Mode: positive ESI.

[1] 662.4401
(86.0971 14.0) = C5H12N+
(124.9999 5.5)
(184.0734 100.0)
(185.0772 4.7)
(662.4379 28.0) = C34H65NO9P+ (precursor)
What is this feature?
Probably PS O-28:2, C34H64NO9P, as [M+H]+. Elutes at 684 s.

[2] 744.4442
(86.0970 12.6) = C5H12N+
(125.0000 5.5)
(184.0735 100.0)
(744.4449 34.3) = C38H67NO11P+ (precursor)
What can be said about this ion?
Tentative composition C38H67NO11P+. Another ion of the same compound would help confirm this. Elutes at 651 s.

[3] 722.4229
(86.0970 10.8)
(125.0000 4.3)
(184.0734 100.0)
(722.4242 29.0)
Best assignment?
By mass alone: 86.0970 C5H12N+. Candidate ion formulas, none certain: C35H65NO12P+ (95% of fragment height). The first would be C35H64NO12P as [M+H]+. Elutes at 693 s.

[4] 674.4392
(86.0970 11.5) = C5H12N+
(125.0000 4.2)
(184.0734 100.0)
(674.4394 44.2) = C35H65NO9P+ (precursor)
Annotation?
Tentative composition C35H65NO9P+. Likely class: Glycerophospholipids. Elutes at 694 s.

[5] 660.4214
(86.0970 11.0) = C5H12N+
(125.0000 4.2)
(184.0734 100.0)
(660.4235 46.1) = C34H63NO9P+ (precursor)
What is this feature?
Tentatively the lipid PC 26:2;O2 (C34H64NO10P, [M+H-H2O]+). Elutes at 658 s.

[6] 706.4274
(86.0970 11.4) = C5H12N+
(125.0000 4.4)
(184.0734 100.0)
(672.4224 3.2)
(688.4193 9.4) = C35H63NO10P+
(706.4286 22.4) = C35H65NO11P+ (precursor)
Annotation?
Tentative composition C35H65NO11P+. Elutes at 658 s.

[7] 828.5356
(86.0970 13.0) = C5H12N+
(124.9999 5.3)
(184.0734 100.0)
(810.5286 8.2) = C44H77NO10P+
(828.5379 26.8) = C44H79NO11P+ (precursor)
Which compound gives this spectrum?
Probably PC 36:5;O3, C44H78NO11P, as [M+H]+. Elutes at 665 s.

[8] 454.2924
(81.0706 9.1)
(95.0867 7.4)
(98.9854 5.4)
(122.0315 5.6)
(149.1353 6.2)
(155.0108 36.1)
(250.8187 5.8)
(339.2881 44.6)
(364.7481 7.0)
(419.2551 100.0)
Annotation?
Composition C21H45NO7P+; not identified further. This scan alone may not settle the call. Elutes at 687 s.

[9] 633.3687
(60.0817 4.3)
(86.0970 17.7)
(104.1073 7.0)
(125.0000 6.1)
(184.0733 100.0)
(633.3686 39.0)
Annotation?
By mass alone: 104.1073 C5H14NO+, 86.0970 C5H12N+. Elutes at 685 s.

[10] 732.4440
(86.0970 12.6) = C5H12N+
(125.0000 5.0)
(184.0735 100.0)
(732.4450 29.9) = C37H67NO11P+ (precursor)
Identity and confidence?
Tentative composition C37H67NO11P+. Elutes at 654 s.

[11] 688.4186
(86.0970 12.4) = C5H12N+
(125.0000 5.1)
(184.0733 100.0)
(688.4188 36.0) = C35H63NO10P+ (precursor)
Which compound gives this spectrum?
Ion C35H63NO10P+, likely [M+H]+ of C35H62NO10P; structure open. Elutes at 640 s.

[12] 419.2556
(98.9846 15.0) = H4O4P+
(148.0047 6.0)
(155.0105 100.0) = C3H8O5P+
(235.8475 6.6)
(247.2417 9.4)
(250.9390 6.2)
(265.2532 42.9) = C18H33O+
(380.8816 7.0)
(419.2551 27.8) = C21H40O6P+ (precursor)
Identity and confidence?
Tentative composition C21H40O6P+. Likely class: Glycerophospholipids. Elutes at 688 s.

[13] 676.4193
(86.0970 11.7) = C5H12N+
(124.9999 5.3)
(184.0733 100.0)
(676.4191 22.6) = C34H63NO10P+ (precursor)
Which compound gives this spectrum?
Tentatively the lipid PC 26:3;O2 (C34H62NO10P, [M+H]+). Elutes at 634 s.

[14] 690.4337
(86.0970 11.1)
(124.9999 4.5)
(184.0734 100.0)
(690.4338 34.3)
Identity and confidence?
By mass alone: 86.0970 C5H12N+. Candidate ion formulas, none certain: C35H65NO10P+ (94% of fragment height). The first would be C35H64NO10P as [M+H]+. Elutes at 655 s.

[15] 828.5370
(86.0970 13.4) = C5H12N+
(125.0000 5.3)
(184.0735 100.0)
(810.5277 4.7)
(828.5382 27.7) = C44H79NO11P+ (precursor)
Annotation?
Probably PC 36:5;O3, C44H78NO11P, as [M+H]+. Elutes at 652 s.

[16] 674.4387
(86.0970 11.0) = C5H12N+
(124.9999 4.3)
(184.0734 100.0)
(674.4395 42.7) = C35H65NO9P+ (precursor)
Best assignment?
Tentative composition C35H65NO9P+. Likely class: Glycerophospholipids. Elutes at 673 s.

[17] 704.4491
(86.0970 11.6) = C5H12N+
(124.9999 4.9)
(184.0734 100.0)
(704.4479 32.4) = C36H67NO10P+ (precursor)
What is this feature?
Tentatively the lipid PC 28:3;O2 (C36H66NO10P, [M+H]+). Elutes at 637 s.

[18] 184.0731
(60.0816 7.3) = C3H10N+
(86.0970 32.1) = C5H12N+
(125.0000 18.5)
(184.0735 100.0)
Best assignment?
Composition C5H15NO4P+; not identified further. Elutes at 643 s.
Chance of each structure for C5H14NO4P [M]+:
  Phosphocholine, C[N+](C)(C)CCOP(=O)([O-])O 48%
  other 52%

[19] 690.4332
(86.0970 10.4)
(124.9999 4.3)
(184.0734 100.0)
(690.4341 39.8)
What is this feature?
By mass alone: 86.0970 C5H12N+. Candidate ion formulas, none certain: C35H65NO10P+ (100% of fragment height). The first would be C35H64NO10P as [M+H]+. Elutes at 676 s.

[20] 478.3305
(57.0708 2.9) = C4H9+
(71.0737 2.9)
(71.0863 2.8) = C5H11+
(83.0861 1.5)
(85.1018 1.8)
(86.0970 48.9) = C5H12N+
(95.0860 2.1) = C7H11+
(124.9999 12.1)
(163.0154 17.7) = C5H8O4P+
(181.0259 4.3) = C5H10O5P+
(184.0733 8.3)
(419.2556 6.5)
(478.3293 100.0) = C24H49NO6P+ (precursor)
What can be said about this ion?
Probably LPC 16:0, C24H50NO7P, as [M+H-H2O]+. Elutes at 642 s.

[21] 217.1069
(83.0500 4.9) = C5H7O+
(89.0602 6.2) = C4H9O2+
(101.0602 5.7) = C5H9O2+
(111.0444 48.6) = C6H7O2+
(129.0549 19.1) = C6H9O3+
(155.0703 67.1) = C8H11O3+
(173.0811 100.0) = C8H13O4+
(199.0965 11.3) = C10H15O4+
(217.1073 75.5) = C10H17O5+ (precursor)
Best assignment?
[M+H]+ of C10H16O5; best candidate, uncertain: Lactone G (AA-DEG), O=C1CCCCC(=O)OCCOCCO1. Elutes at 692 s.
Chance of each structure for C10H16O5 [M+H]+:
  Lactone G (AA-DEG), O=C1CCCCC(=O)OCCOCCO1 62%
  other 38%

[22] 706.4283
(86.0970 11.8) = C5H12N+
(125.0006 3.3)
(184.0733 100.0)
(185.0766 3.0)
(672.4265 3.5)
(688.4199 8.2) = C35H63NO10P+
(706.4298 22.1) = C35H65NO11P+ (precursor)
Annotation?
Tentative composition C35H65NO11P+. Elutes at 635 s.

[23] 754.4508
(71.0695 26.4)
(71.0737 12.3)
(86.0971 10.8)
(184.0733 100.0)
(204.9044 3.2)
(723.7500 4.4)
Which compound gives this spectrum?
By mass alone: 86.0971 C5H12N+. Candidate ion formulas, none certain: C43H64NO10+ (58% of fragment height). Elutes at 631 s.

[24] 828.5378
(86.0970 13.4) = C5H12N+
(124.9999 5.9)
(184.0733 100.0)
(810.5272 7.0)
(828.5363 24.8) = C44H79NO11P+ (precursor)
Which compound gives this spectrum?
Probably PC 36:5;O3, C44H78NO11P, as [M+H]+. Elutes at 686 s.

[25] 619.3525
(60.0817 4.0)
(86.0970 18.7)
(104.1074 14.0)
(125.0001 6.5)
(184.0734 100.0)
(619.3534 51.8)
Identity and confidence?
By mass alone: 104.1074 C5H14NO+, 86.0970 C5H12N+. Elutes at 679 s.

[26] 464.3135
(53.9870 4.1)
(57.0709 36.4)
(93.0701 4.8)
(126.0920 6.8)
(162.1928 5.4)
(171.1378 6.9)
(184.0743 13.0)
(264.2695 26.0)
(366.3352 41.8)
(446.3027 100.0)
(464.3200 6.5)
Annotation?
Composition C23H47NO6P+; not identified further. Elutes at 687 s.

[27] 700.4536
(86.0970 13.2) = C5H12N+
(125.0000 5.1)
(184.0734 100.0)
(700.4550 32.1) = C37H67NO9P+ (precursor)
What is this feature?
Tentative composition C37H67NO9P+. This scan alone may not settle the call. Elutes at 681 s.

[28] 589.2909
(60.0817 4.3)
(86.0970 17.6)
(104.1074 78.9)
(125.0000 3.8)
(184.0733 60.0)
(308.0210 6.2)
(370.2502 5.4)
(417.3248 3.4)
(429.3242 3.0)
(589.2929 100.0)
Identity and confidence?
By mass alone: 104.1074 C5H14NO+, 86.0970 C5H12N+, 60.0817 C3H10N+. Elutes at 674 s.

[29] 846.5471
(86.0970 12.7) = C5H12N+
(124.9999 5.6)
(184.0734 100.0)
(185.0769 13.2)
(186.0777 5.1)
(830.5432 8.8)
What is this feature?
Tentatively the lipid PC 36:4;O4 (C44H80NO12P, [M+H]+). Elutes at 640 s.

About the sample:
Acquired on: Q Exactive
Sample: material: lipid standard mix; run type: standard; method: reverse phase LC, Q Exactive, positive mode
Dataset: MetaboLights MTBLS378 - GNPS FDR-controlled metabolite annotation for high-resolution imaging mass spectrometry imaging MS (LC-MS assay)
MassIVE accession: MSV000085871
